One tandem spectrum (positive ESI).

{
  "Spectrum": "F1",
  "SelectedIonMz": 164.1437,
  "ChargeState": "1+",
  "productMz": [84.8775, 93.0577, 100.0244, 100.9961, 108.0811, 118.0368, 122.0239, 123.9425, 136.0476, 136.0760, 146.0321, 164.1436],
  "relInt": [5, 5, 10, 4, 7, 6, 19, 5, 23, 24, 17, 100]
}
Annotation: Tentative composition C11H18N+. Elutes at 112 s.

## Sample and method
Species: Cucumis melo (melon)
Mass spectrometer: Q Exactive
Treatment: Bacillus subtilis 3610 alone
Material: leaves
Time: 5 days
Title: bacterized leaves
Tags: Leaves changes after bacterization
MassIVE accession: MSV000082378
